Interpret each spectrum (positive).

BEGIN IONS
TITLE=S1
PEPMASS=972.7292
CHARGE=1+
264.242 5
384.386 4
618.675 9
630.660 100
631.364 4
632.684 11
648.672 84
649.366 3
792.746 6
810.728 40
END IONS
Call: Tentative composition C54H102NO13+. Class: Sphingolipids. This scan alone may not settle the call. (p = 0.84). RT = 55.5 min

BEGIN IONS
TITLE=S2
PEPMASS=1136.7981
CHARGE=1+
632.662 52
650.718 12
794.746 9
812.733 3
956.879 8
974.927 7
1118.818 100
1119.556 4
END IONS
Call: Tentative composition C60H114NO18+. This scan alone may not settle the call. Much of the strong signal is not assigned to this ion. RT = 55.6 min

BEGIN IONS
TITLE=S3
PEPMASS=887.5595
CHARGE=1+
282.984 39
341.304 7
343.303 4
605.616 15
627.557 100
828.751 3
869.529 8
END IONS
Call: Tentative composition C47H84O13P+. This scan alone may not settle the call. RT = 55.7 min

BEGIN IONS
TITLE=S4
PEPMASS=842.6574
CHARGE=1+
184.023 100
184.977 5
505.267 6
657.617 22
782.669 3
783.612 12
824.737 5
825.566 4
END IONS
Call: Tentative composition C48H93NO8P+. (p = 0.51). RT = 55.8 min.
Assigned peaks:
- 783.612 C45H86NO7P+•
- 657.617 C44H81O3+
- 184.023 C7H6NO5+

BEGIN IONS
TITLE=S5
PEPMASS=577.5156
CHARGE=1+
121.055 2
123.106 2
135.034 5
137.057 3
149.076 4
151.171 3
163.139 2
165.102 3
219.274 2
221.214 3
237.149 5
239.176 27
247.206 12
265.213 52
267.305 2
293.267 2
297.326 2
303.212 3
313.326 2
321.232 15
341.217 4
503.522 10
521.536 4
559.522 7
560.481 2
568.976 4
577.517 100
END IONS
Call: Tentative composition C37H69O4+. This scan alone may not settle the call. RT = 55.9 min

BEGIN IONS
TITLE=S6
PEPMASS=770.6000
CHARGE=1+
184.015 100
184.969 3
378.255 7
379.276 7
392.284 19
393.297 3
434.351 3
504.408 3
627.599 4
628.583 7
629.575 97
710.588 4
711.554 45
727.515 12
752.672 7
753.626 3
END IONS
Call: Tentative composition C42H86NNaO7P+. Another ion of the same compound would help confirm this. RT = 56.0 min

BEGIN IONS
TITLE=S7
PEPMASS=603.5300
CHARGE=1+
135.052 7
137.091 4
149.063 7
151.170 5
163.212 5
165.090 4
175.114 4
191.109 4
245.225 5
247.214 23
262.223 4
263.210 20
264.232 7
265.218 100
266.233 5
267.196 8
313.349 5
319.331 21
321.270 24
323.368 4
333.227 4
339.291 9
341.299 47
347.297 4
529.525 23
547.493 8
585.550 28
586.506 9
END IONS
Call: Ion formula C39H71O4+; adduct and structure open. This scan alone may not settle the call. RT = 56.0 min

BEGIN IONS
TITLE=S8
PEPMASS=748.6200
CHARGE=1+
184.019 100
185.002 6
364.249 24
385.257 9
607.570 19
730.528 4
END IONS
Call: Tentative composition C42H87NO7P+. This scan alone may not settle the call. Much of the strong signal is not assigned to this ion. RT = 56.1 min

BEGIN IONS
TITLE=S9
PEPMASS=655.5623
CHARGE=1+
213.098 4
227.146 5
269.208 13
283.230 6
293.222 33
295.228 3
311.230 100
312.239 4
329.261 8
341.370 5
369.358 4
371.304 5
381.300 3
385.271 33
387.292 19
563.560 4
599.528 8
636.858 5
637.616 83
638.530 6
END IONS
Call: Tentative composition C43H75O4+. Much of the strong signal is not assigned to this ion. RT = 56.3 min

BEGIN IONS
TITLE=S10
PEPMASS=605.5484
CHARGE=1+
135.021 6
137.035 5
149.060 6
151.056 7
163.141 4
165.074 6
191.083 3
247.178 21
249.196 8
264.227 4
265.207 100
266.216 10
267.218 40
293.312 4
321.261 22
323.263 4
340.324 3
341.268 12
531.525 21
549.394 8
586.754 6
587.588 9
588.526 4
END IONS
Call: Ion formula C39H73O4+; adduct and structure open. This scan alone may not settle the call. RT = 56.4 min

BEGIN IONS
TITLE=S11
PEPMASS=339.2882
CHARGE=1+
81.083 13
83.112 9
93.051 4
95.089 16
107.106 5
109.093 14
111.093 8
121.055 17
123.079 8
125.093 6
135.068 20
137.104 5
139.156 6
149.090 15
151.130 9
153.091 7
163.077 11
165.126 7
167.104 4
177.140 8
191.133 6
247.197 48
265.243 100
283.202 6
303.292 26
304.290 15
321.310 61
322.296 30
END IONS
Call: Ion formula C21H39O3+; adduct and structure open. This scan alone may not settle the call. Much of the strong signal is not assigned to this ion. RT = 56.4 min

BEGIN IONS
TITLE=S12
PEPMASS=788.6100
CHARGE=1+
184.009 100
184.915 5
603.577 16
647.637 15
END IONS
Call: Tentative composition C44H87NO8P+. This scan alone may not settle the call. RT = 56.6 min

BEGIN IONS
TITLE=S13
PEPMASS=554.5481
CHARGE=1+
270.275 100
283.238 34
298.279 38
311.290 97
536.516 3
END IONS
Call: Tentative composition C35H72NO3+. This scan alone may not settle the call. RT = 56.6 min

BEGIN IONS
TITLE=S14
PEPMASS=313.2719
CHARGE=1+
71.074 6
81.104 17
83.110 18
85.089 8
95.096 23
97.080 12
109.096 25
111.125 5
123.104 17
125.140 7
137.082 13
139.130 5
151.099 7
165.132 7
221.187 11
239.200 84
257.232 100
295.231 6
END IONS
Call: Tentative composition C19H37O3+. Much of the strong signal is not assigned to this ion. RT = 56.7 min

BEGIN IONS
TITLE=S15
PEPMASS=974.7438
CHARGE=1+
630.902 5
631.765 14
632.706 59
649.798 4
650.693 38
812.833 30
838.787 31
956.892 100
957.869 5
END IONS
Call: Tentative composition C54H104NO13+. This scan alone may not settle the call. RT = 56.8 min

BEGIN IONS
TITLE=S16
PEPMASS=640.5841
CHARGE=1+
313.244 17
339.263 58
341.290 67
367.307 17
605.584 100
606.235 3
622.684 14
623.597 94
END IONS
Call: Reads as inorganic or metal-containing ion. (p = 0.80). RT = 56.8 min

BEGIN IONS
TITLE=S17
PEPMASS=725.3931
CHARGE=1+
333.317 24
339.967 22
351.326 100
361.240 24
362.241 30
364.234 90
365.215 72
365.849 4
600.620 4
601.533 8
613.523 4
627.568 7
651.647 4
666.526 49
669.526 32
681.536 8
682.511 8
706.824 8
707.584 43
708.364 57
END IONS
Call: Tentative formulas, best first: C35H57N4O12+ (52% of fragment height). RT = 56.9 min

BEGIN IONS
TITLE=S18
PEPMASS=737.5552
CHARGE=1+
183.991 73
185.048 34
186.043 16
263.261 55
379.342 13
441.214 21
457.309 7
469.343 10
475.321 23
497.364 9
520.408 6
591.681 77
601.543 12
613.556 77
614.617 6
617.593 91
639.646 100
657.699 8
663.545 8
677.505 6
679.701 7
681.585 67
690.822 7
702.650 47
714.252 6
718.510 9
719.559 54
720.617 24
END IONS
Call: Tentative composition C42H78N2O6P+. This scan alone may not settle the call. RT = 57.0 min

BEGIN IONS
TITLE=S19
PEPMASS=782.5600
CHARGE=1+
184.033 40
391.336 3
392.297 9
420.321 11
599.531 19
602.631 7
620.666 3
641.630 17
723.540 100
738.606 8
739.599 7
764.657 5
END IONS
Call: Tentative composition C42H82NNaO8P+. This scan alone may not settle the call. Much of the strong signal is not assigned to this ion. RT = 57.0 min

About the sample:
Organism or sample type: Homo sapiens
Mass spectrometer: LTQ Orbitrap Velos
Preparation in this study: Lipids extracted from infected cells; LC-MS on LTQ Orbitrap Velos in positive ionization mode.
Strain: 2B4
Treatment: icSARS-CoV infection
Method: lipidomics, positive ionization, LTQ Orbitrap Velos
Material: cells
Time: 0 h post-infection
Dose: MOI 5
Project: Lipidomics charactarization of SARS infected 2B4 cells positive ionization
Tags: proteomics
